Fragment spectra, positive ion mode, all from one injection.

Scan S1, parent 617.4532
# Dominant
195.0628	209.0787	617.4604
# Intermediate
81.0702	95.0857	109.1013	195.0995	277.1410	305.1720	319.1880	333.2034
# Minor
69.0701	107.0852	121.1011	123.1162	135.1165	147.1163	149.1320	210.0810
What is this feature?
By mass alone: 109.1013 C8H13+, 95.0857 C7H11+, 81.0702 C6H9+. No formula scored well. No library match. Elutes at 7.4 min.

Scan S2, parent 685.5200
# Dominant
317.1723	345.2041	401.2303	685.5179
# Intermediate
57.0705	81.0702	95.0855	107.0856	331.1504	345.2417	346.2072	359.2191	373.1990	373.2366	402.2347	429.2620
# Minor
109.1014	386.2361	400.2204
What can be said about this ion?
By mass alone: 107.0856 C8H11+, 95.0855 C7H11+, 81.0702 C6H9+, 57.0705 C4H9+. No formula scored well. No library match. Elutes at 7.5 min.

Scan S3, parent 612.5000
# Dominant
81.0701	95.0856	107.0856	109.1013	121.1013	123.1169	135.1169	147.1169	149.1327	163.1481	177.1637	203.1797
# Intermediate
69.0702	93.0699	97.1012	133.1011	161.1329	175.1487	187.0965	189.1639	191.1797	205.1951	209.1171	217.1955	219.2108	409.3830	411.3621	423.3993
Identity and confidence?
Formula candidates: C39H66NO4+ (score 0.54, explains 100%). Top candidate: [M+NH4]+ of C39H62O4. Under C39H66NO4+: fragments: 423.3993 C31H51+, 411.3621 C29H47O+, 409.3830 C30H49+, 219.2108 C16H27+, 217.1955 C16H25+, 209.1171 C12H17O3+, 205.1951 C15H25+, 203.1797 C15H23+, 191.1797 C14H23+, 189.1639 C14H21+, 187.0965 C9H15O4+, 177.1637 C13H21+, 175.1487 C13H19+, 163.1481 C12H19+, 161.1329 C12H17+, 149.1327 C11H17+, 147.1169 C11H15+, 123.1169 C9H15+, 109.1013 C8H13+, 107.0856 C8H11+, 97.1012 C7H13+, 95.0856 C7H11+, 93.0699 C7H9+, 81.0701 C6H9+, 69.0702 C5H9+. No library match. Elutes at 7.5 min.

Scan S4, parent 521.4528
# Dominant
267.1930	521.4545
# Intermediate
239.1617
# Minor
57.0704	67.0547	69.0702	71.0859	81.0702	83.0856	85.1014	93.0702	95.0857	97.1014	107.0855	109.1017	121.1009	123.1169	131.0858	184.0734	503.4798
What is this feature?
By mass alone: 109.1017 C8H13+, 97.1014 C7H13+, 95.0857 C7H11+, 81.0702 C6H9+. Formula candidates: C28H61N2O6+ (score 0.09, explains 90%). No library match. Elutes at 7.5 min.

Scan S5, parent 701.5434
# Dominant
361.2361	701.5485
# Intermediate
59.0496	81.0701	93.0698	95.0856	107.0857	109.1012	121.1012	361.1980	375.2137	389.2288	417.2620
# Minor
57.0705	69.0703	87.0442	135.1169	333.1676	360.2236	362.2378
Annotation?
By mass alone: 109.1012 C8H13+, 107.0857 C8H11+, 95.0856 C7H11+, 93.0698 C7H9+, 81.0701 C6H9+, 59.0496 C3H7O+. No formula scored well. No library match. Elutes at 7.5 min.

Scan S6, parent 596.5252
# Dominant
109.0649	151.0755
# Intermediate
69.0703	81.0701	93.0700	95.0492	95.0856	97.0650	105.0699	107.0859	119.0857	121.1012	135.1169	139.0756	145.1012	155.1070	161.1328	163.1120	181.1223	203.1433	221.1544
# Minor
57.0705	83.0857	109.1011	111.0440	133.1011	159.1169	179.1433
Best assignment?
Tentative composition C36H70NO5+. A better scan would help confirm this. Elutes at 7.5 min.
Peak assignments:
  221.1544 = C14H21O2+
  203.1433 = C14H19O+
  181.1223 = C11H17O2+
  163.1120 = C11H15O+
  161.1328 = C12H17+
  159.1169 = C12H15+
  155.1070 = C9H15O2+
  151.0755 = C9H11O2+
  145.1012 = C11H13+
  139.0756 = C8H11O2+
  119.0857 = C9H11+
  111.0440 = C6H7O2+
  109.1011 = C8H13+
  109.0649 = C7H9O+
  107.0859 = C8H11+
  105.0699 = C8H9+
  97.0650 = C6H9O+
  95.0856 = C7H11+
  95.0492 = C6H7O+
  93.0700 = C7H9+
  81.0701 = C6H9+
  69.0703 = C5H9+

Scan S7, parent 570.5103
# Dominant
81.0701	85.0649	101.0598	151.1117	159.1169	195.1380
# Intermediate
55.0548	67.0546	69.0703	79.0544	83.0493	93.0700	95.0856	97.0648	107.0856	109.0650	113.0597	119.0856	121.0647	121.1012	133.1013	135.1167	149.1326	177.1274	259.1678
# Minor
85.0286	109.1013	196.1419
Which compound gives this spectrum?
Tentative composition C34H68NO5+. A better scan would help confirm this. Elutes at 7.5 min.
Peak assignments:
  195.1380 = C12H19O2+
  177.1274 = C12H17O+
  159.1169 = C12H15+
  151.1117 = C10H15O+
  149.1326 = C11H17+
  121.0647 = C8H9O+
  119.0856 = C9H11+
  113.0597 = C6H9O2+
  109.1013 = C8H13+
  109.0650 = C7H9O+
  107.0856 = C8H11+
  101.0598 = C5H9O2+
  97.0648 = C6H9O+
  95.0856 = C7H11+
  93.0700 = C7H9+
  85.0649 = C5H9O+
  85.0286 = C4H5O2+
  83.0493 = C5H7O+
  81.0701 = C6H9+
  79.0544 = C6H7+
  69.0703 = C5H9+
  67.0546 = C5H7+
  55.0548 = C4H7+

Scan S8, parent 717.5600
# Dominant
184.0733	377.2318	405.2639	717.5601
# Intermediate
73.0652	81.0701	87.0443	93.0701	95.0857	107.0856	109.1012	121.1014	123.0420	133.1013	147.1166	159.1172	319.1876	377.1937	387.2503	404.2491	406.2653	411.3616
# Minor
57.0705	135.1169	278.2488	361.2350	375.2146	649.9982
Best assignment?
By mass alone: 159.1172 C12H15+, 147.1166 C11H15+, 109.1012 C8H13+, 107.0856 C8H11+, 95.0857 C7H11+, 93.0701 C7H9+, 87.0443 C4H7O2+, 81.0701 C6H9+, 73.0652 C4H9O+. No formula scored well. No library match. Elutes at 7.5 min.

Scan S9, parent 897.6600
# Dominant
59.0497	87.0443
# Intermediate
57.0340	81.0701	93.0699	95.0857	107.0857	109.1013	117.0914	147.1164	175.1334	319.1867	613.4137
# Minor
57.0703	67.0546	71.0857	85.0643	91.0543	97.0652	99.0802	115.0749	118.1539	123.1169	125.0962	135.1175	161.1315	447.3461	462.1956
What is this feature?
By mass alone: 147.1164 C11H15+, 117.0914 C6H13O2+, 109.1013 C8H13+, 107.0857 C8H11+, 95.0857 C7H11+, 93.0699 C7H9+, 87.0443 C4H7O2+, 81.0701 C6H9+, 59.0497 C3H7O+, 57.0340 C3H5O+. No formula scored well. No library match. Elutes at 7.5 min.

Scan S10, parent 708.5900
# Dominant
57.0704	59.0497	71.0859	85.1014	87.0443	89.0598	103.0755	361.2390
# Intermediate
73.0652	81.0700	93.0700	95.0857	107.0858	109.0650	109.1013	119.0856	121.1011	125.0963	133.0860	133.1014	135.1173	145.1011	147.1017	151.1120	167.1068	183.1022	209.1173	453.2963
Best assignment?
By mass alone: 151.1120 C10H15O+, 147.1017 C7H15O3+, 145.1011 C11H13+, 119.0856 C9H11+, 109.1013 C8H13+, 109.0650 C7H9O+, 107.0858 C8H11+, 103.0755 C5H11O2+, 95.0857 C7H11+, 93.0700 C7H9+, 89.0598 C4H9O2+, 87.0443 C4H7O2+, 85.1014 C6H13+, 81.0700 C6H9+, 73.0652 C4H9O+, 71.0859 C5H11+, 59.0497 C3H7O+, 57.0704 C4H9+. No formula scored well. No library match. Elutes at 7.5 min.

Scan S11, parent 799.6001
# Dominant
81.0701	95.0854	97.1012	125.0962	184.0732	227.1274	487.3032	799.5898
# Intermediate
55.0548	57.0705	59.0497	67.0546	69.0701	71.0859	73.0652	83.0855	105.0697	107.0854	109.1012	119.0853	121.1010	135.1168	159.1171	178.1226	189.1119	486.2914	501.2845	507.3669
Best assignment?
Tentative composition C44H84N2O8P+. This ion alone may not settle the call. Elutes at 7.5 min.
Peak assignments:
  799.5898 = precursor
  227.1274 = C12H19O4+
  189.1119 = C9H17O4+
  184.0732 = C5H15NO4P+
  178.1226 = C11H16NO+
  159.1171 = C12H15+
  119.0853 = C9H11+
  109.1012 = C8H13+
  107.0854 = C8H11+
  105.0697 = C8H9+
  97.1012 = C7H13+
  95.0854 = C7H11+
  83.0855 = C6H11+
  81.0701 = C6H9+
  73.0652 = C4H9O+
  71.0859 = C5H11+
  69.0701 = C5H9+
  67.0546 = C5H7+
  59.0497 = C3H7O+
  57.0705 = C4H9+
  55.0548 = C4H7+

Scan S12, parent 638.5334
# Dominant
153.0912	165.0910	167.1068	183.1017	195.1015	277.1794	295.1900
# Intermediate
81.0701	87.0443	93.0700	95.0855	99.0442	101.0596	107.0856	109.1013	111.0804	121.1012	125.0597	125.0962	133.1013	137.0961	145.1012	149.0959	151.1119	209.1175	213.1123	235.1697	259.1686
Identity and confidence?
Formula candidates: C38H72NO6+ (score 0.54, explains 100%). Top candidate: [M+NH4]+ of C38H68O6. Under C38H72NO6+: fragment formulas: 295.1900 C17H27O4+, 277.1794 C17H25O3+, 259.1686 C17H23O2+, 235.1697 C15H23O2+, 213.1123 C11H17O4+, 209.1175 C12H17O3+, 195.1015 C11H15O3+, 183.1017 C10H15O3+, 167.1068 C10H15O2+, 165.0910 C10H13O2+, 153.0912 C9H13O2+, 151.1119 C10H15O+, 149.0959 C10H13O+, 145.1012 C11H13+, 137.0961 C9H13O+, 125.0597 C7H9O2+, 111.0804 C7H11O+, 109.1013 C8H13+, 107.0856 C8H11+, 101.0596 C5H9O2+, 99.0442 C5H7O2+, 95.0855 C7H11+, 93.0700 C7H9+, 87.0443 C4H7O2+, 81.0701 C6H9+. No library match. Elutes at 7.5 min.

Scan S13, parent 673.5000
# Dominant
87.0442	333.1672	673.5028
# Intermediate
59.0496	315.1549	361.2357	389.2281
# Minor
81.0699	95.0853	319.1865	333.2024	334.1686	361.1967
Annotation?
By mass alone: 87.0442 C4H7O2+, 59.0496 C3H7O+. No formula scored well. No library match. Elutes at 7.5 min.

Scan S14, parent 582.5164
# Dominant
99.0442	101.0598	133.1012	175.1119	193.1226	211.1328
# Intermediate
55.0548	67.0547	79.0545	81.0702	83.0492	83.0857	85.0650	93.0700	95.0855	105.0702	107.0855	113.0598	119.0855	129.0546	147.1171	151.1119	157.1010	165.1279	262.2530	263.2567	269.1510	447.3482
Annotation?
By mass alone: 165.1279 C11H17O+, 157.1010 C12H13+, 151.1119 C10H15O+, 147.1171 C11H15+, 119.0855 C9H11+, 113.0598 C6H9O2+, 107.0855 C8H11+, 105.0702 C8H9+, 101.0598 C5H9O2+, 99.0442 C5H7O2+, 95.0855 C7H11+, 93.0700 C7H9+, 85.0650 C5H9O+, 83.0857 C6H11+, 83.0492 C5H7O+, 81.0702 C6H9+, 79.0545 C6H7+, 67.0547 C5H7+, 55.0548 C4H7+. No formula scored well. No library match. Elutes at 7.5 min.

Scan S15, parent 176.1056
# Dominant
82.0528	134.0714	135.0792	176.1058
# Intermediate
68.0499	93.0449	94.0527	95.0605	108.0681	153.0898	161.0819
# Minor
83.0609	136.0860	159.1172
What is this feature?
By mass alone: 134.0714 C7H8N3+, 68.0499 C4H6N+. No formula scored well. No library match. Elutes at 7.5 min.

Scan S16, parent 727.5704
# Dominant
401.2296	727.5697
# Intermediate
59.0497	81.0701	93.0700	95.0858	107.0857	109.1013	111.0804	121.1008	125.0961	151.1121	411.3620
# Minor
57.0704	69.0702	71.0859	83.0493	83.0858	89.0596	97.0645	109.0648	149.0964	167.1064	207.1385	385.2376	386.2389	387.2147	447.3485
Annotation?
By mass alone: 151.1121 C10H15O+, 149.0964 C10H13O+, 109.1013 C8H13+, 109.0648 C7H9O+, 107.0857 C8H11+, 95.0858 C7H11+, 93.0700 C7H9+, 89.0596 C4H9O2+, 83.0858 C6H11+, 83.0493 C5H7O+, 81.0701 C6H9+, 71.0859 C5H11+, 69.0702 C5H9+, 59.0497 C3H7O+, 57.0704 C4H9+. No formula scored well. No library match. Elutes at 7.5 min.

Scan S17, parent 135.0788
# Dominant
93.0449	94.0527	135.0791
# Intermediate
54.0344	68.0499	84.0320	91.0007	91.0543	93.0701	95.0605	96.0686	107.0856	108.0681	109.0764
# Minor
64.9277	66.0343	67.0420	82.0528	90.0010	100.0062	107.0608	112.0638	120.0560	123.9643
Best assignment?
Precursor loses HCN to 108.0681. By mass alone: 107.0856 C8H11+, 107.0608 C6H7N2+, 95.0605 C5H7N2+, 93.0701 C7H9+, 93.0449 C5H5N2+, 91.0543 C7H7+, 68.0499 C4H6N+. No formula scored well. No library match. Elutes at 7.6 min.

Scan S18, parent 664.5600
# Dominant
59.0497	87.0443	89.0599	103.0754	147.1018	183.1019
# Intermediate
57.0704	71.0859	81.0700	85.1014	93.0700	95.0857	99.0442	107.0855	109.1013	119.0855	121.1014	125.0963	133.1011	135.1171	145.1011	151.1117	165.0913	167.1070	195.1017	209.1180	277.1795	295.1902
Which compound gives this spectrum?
By mass alone: 151.1117 C10H15O+, 147.1018 C7H15O3+, 145.1011 C11H13+, 119.0855 C9H11+, 109.1013 C8H13+, 107.0855 C8H11+, 103.0754 C5H11O2+, 99.0442 C5H7O2+, 95.0857 C7H11+, 93.0700 C7H9+, 89.0599 C4H9O2+, 87.0443 C4H7O2+, 85.1014 C6H13+, 81.0700 C6H9+, 71.0859 C5H11+, 59.0497 C3H7O+, 57.0704 C4H9+. No formula scored well. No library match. Elutes at 7.6 min.

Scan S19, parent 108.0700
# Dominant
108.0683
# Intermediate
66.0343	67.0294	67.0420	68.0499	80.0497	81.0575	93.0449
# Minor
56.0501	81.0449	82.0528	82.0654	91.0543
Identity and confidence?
By mass alone: 93.0449 C5H5N2+, 81.0449 C4H5N2+, 80.0497 C5H6N+, 68.0499 C4H6N+, 67.0294 C3H3N2+, 66.0343 C4H4N+. No formula scored well. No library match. Elutes at 7.6 min.

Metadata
Organism or sample type: Homo sapiens
Mass spectrometer: Q Exactive
Clinical group: healthy
Material: oral cavity
Method: C18 positive ESI, Q Exactive
Extract: ethanol-water (9:1)
Project: Amerindians UrbanizationGradient
